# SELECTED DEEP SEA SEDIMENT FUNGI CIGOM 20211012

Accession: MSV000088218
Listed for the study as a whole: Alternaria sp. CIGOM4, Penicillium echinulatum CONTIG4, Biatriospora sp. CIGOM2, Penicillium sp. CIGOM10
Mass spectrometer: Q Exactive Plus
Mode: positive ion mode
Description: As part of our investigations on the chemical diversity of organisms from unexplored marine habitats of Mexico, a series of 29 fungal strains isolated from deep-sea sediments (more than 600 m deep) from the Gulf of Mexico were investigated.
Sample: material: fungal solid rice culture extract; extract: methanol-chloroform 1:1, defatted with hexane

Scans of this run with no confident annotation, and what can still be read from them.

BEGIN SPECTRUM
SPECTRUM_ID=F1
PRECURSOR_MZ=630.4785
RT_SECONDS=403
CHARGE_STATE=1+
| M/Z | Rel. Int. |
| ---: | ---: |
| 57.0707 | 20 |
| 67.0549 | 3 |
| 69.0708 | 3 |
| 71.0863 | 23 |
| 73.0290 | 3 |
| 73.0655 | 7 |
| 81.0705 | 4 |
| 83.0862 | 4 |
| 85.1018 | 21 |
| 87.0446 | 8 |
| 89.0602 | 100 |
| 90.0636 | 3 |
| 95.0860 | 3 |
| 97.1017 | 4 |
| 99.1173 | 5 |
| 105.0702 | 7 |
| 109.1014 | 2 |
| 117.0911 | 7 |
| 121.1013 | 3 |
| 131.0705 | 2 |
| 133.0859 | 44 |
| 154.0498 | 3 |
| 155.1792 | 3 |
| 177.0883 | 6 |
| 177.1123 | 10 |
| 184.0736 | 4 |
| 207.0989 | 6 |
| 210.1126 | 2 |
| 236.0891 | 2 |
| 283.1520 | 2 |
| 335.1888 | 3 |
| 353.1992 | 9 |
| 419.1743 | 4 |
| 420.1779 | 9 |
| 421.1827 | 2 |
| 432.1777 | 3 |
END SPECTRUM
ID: [M+NH4]+ of C31H64O11; a weak lead is CCCCCCCCCCCOCCOCCOCCOCCOCCOCCOCCOCCOCCOCCO or something close to it. Likely class: Organooxygen compounds.
Possible structures for C31H64O11 [M+NH4]+ (probability): CCCCCCCCCCCOCCOCCOCCOCCOCCOCCOCCOCCOCCOCCO (0.58) | other (0.42)

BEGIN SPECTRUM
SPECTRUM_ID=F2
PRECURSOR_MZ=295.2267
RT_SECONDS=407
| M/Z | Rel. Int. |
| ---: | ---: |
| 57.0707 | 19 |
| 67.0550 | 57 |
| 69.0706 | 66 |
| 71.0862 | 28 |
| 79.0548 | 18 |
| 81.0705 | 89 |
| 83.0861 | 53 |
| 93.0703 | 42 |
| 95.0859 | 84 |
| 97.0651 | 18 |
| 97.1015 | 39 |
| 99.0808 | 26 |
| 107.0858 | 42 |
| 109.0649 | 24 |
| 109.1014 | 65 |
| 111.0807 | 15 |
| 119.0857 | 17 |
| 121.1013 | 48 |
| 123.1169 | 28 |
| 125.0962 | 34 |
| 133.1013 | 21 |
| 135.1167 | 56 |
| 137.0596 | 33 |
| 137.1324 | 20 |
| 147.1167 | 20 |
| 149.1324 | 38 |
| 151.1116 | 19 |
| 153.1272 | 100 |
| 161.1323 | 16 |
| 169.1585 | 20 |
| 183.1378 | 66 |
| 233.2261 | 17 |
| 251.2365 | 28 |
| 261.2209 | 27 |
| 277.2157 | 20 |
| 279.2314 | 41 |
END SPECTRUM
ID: Ion formula C18H31O3+; adduct and structure open. This scan alone may not settle the call.

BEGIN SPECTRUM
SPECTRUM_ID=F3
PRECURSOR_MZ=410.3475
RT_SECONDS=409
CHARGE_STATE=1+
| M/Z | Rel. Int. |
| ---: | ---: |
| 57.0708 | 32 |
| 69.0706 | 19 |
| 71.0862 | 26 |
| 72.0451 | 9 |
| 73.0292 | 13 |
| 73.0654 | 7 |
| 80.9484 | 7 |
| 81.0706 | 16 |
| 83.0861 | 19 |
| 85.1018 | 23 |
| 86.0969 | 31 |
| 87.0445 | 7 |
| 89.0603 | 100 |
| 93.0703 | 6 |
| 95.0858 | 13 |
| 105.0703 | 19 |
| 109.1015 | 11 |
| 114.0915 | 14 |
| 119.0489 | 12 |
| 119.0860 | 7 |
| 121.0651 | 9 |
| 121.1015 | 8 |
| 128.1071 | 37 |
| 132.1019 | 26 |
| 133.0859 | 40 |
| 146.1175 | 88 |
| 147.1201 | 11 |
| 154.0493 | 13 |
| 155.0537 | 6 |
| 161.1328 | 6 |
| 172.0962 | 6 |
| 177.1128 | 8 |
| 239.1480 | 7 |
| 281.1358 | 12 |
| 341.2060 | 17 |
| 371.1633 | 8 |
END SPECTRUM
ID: Tentative composition C21H48NO6+.

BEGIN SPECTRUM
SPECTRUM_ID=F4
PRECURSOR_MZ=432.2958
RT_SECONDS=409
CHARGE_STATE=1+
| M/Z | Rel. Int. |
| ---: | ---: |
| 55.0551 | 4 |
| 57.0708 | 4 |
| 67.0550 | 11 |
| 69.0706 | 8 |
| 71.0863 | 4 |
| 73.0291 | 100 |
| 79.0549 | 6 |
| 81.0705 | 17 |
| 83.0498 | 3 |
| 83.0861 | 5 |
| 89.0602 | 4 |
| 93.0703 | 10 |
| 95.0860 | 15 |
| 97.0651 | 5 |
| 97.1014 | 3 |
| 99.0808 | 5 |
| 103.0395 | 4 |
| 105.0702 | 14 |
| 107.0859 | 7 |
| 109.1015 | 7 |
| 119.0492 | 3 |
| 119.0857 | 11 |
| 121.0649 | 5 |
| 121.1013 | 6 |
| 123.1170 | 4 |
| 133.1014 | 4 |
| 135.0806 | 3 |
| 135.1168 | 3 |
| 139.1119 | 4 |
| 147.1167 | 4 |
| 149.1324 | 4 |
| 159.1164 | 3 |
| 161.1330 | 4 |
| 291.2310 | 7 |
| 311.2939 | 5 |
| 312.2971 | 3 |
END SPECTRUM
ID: Fragments with one fitting formula: 105.0702 C8H9+, 95.0860 C7H11+, 81.0705 C6H9+.

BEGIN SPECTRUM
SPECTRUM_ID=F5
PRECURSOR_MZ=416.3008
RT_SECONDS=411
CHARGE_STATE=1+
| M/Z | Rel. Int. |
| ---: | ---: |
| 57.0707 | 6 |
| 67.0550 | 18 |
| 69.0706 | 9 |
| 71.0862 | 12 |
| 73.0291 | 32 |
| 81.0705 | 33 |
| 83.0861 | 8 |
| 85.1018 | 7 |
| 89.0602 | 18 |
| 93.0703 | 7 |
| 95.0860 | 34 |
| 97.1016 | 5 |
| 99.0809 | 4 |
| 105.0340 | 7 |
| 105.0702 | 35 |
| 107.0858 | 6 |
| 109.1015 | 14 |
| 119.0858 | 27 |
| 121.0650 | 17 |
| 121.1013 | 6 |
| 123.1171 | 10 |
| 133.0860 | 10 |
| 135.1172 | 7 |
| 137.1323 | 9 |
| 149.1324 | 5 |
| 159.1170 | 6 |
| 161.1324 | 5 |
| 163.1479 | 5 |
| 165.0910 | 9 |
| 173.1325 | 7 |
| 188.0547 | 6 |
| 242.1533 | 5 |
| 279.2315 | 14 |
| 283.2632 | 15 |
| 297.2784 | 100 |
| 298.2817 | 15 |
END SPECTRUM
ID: C22H42NO6+; most likely C22H38O6 as [M+NH4]+. No structure assigned.

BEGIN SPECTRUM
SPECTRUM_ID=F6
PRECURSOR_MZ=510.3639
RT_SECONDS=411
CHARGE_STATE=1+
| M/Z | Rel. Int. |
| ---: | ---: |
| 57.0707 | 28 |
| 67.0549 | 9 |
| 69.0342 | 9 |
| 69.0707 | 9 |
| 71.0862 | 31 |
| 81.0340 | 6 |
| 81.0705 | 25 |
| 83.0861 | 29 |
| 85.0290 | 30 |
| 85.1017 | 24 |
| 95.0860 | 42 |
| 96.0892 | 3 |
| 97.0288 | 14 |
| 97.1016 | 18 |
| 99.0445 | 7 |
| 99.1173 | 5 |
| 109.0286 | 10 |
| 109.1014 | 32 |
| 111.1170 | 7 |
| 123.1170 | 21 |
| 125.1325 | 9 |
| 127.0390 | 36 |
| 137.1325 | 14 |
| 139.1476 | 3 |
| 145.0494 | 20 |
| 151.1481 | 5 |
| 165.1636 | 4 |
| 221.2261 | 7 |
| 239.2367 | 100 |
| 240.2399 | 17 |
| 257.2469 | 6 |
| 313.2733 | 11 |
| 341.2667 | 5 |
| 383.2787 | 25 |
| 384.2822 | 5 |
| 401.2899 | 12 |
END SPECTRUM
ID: C25H52NO9+; most likely C25H48O9 as [M+NH4]+. No structure assigned.
Possible structures for C25H48O9 [M+NH4]+ (probability): CCCCCCCCCCCCCCCC(=O)OCC1OC(OCC(O)CO)C(O)C(O)C1O (0.13) | CCCCCCCCCCCCCCCC(=O)OCC1OC(OC(CO)CO)C(O)C(O)C1O (in silico) (0.03) | other (0.84)

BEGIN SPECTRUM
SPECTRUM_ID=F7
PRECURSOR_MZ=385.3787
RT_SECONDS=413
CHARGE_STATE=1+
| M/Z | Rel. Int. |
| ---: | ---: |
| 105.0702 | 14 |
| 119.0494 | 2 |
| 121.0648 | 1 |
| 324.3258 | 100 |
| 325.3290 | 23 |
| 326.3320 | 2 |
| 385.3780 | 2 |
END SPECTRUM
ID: C23H49N2O2+; most likely C23H48N2O2 as [M+H]+. No structure assigned.

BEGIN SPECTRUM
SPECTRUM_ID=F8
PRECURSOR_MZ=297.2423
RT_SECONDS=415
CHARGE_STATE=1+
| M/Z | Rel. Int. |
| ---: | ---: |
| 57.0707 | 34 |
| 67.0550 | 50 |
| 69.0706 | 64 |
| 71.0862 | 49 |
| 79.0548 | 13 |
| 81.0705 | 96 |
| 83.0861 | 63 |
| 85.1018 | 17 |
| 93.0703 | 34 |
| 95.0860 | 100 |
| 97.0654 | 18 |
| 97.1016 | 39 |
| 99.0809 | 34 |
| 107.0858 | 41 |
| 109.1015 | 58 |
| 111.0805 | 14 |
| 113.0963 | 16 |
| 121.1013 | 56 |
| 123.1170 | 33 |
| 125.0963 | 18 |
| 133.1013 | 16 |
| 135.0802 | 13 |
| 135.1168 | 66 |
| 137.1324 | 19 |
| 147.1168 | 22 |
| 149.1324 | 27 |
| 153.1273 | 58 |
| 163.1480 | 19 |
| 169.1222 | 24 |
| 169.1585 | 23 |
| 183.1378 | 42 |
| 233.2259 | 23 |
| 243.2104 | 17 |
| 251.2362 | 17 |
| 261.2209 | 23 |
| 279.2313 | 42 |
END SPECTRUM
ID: Likely the lipid FA 18:2;O (C18H32O3, [M+H]+).

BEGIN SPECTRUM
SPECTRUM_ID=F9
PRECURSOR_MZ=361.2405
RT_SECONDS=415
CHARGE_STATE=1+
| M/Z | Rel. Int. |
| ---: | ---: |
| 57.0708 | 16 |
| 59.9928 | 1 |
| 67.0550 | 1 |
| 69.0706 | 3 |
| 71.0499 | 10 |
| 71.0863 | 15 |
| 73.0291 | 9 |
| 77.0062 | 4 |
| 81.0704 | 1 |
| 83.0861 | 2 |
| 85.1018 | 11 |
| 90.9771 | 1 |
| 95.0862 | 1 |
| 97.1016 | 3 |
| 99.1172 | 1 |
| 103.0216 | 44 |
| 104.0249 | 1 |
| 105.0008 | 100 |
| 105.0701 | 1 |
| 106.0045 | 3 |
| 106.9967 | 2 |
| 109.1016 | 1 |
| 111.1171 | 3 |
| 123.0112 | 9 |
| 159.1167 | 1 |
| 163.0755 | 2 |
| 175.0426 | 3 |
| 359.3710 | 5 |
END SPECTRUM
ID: Tentative composition C19H37O4S+.

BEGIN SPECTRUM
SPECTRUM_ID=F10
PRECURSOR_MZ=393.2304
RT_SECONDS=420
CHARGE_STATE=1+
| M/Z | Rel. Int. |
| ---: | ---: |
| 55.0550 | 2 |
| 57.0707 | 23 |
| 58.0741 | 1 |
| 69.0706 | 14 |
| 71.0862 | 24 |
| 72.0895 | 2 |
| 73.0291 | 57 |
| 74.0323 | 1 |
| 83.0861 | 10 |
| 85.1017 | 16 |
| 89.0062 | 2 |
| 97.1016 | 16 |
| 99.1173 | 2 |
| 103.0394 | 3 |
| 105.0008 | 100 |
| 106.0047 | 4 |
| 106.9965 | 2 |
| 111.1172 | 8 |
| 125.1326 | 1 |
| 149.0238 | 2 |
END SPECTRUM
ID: Fragments with one fitting formula: 97.1016 C7H13+, 85.1017 C6H13+, 83.0861 C6H11+.

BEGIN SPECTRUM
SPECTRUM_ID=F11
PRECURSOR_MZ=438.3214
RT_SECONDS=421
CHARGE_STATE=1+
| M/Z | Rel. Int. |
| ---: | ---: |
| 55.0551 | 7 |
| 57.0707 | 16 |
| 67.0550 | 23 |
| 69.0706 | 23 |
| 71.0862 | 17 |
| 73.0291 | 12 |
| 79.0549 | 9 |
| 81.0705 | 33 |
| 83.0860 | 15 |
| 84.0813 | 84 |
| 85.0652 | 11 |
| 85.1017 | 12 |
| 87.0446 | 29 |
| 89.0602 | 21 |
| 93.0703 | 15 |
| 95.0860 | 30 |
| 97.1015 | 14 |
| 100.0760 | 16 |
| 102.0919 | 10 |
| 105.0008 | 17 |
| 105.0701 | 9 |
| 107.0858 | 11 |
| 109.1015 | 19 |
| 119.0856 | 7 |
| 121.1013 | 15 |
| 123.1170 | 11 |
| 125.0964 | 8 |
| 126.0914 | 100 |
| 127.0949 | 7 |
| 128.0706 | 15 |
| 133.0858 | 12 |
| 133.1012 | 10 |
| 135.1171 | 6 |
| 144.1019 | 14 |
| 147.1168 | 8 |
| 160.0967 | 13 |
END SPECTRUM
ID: Tentative composition C25H44NO5+.

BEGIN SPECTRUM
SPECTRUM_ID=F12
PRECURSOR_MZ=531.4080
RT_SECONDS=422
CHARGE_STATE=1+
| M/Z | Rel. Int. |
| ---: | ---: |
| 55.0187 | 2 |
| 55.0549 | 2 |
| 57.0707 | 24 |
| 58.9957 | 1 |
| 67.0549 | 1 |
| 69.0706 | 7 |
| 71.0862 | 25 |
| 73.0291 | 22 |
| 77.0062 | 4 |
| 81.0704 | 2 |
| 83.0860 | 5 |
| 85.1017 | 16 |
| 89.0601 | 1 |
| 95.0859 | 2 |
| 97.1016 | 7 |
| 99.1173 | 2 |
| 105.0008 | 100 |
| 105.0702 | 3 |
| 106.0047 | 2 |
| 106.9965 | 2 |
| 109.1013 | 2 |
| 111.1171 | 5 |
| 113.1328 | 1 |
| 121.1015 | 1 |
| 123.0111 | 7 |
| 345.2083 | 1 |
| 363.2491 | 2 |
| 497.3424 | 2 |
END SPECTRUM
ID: [M+H]+ of C30H58O5S; probably CCCCCCCCCCCCOC(=O)CCSCCC(=O)OCCCCCCC(O)CCCCC or a near isomer. Likely class: Carboxylic acids and derivatives.
Possible structures for C30H58O5S [M+H]+ (probability): Didodecyl 3,3'-sulphinylbispropionate, CCCCCCCCCCCCOC(=O)CC[S+]([O-])CCC(=O)OCCCCCCCCCCCC (0.30) | CCCCCCCCCCCCOC(=O)CCSCCC(=O)OCCCCCCC(O)CCCCC (0.05) | CCCCCCCCCCCCOC(=O)CCSCC(O)C(=O)OCCCCCCCCCCCC (0.04) | CC(C)CCCCCCCCCOC(=O)CC[S+]([O-])CCC(=O)OCCCCCCCCCC(C)C (in silico) (0.03) | CCCCCCCCCCCCOC(=O)CCSCCC(=O)OCCCCCCCCCCCCO (in silico) (0.03) | other (0.55)

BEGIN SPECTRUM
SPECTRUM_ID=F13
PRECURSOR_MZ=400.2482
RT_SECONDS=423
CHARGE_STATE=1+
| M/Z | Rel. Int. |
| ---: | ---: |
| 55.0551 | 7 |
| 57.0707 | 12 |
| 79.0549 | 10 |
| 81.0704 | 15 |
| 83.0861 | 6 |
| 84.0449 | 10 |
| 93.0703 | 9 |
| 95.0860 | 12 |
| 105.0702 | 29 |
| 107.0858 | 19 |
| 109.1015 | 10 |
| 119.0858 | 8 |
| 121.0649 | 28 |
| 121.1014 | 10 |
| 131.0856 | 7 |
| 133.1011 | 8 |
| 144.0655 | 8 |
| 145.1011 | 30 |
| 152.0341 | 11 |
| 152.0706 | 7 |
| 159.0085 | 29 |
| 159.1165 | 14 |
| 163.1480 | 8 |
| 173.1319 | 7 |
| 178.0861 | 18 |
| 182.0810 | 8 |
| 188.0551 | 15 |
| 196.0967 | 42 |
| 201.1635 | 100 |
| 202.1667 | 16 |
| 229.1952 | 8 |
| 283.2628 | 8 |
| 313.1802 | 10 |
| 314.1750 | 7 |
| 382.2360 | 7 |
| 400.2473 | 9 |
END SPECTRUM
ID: Likely Altersetin, CC=CC=CC1C=CC2CC(C)CCC2C1(C)C(O)=C1C(=O)NC(C(C)O)C1=O (C24H33NO4, [M+H]+). Likely class: Pyrrolines.
Possible structures for C24H33NO4 [M+H]+ (probability): Altersetin, CC=CC=CC1C=CC2CC(C)CCC2C1(C)C(O)=C1C(=O)NC(C(C)O)C1=O (0.78) | CC=CC=CC1C=CC2CC(C)CCC2C1(C)C(O)=C1C(=O)C(CO)N(C)C1=O (0.10) | other (0.12)

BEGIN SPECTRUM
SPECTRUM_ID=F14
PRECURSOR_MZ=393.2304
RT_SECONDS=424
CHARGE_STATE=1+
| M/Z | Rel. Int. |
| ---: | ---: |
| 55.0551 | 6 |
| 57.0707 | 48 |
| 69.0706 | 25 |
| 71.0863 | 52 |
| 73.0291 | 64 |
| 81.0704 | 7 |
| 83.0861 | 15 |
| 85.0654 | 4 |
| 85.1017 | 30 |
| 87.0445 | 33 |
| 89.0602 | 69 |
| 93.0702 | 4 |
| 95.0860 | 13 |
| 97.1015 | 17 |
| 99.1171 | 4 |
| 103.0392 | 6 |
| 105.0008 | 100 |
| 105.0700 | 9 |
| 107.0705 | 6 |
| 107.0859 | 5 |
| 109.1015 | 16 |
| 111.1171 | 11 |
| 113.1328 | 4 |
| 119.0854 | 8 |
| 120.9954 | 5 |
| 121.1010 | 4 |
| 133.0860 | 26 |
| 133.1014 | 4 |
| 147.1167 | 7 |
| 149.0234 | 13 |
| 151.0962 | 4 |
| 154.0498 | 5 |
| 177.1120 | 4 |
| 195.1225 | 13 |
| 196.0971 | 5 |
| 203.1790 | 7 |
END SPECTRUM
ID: Fragments with one fitting formula: 89.0602 C4H9O2+, 87.0445 C4H7O2+, 85.1017 C6H13+. Often a marker: 89.0602 (polyethylene glycol unit); isomers are possible.

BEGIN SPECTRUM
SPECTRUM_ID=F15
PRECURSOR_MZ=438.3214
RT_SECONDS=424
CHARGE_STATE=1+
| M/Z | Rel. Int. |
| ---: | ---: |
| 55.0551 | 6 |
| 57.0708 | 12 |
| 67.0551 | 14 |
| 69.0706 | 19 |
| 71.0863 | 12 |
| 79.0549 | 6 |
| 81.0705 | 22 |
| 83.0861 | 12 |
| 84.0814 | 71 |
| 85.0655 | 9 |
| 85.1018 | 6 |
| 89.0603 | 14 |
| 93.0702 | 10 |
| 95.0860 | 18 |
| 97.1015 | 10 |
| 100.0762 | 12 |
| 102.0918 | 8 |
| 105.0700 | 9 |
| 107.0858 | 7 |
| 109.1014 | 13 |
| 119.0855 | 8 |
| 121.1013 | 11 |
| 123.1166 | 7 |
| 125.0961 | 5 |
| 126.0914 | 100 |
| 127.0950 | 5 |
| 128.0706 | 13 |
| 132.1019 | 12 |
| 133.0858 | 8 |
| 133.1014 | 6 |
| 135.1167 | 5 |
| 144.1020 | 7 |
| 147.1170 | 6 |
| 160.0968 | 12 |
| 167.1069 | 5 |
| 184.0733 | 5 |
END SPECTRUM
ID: Tentative composition C25H44NO5+.
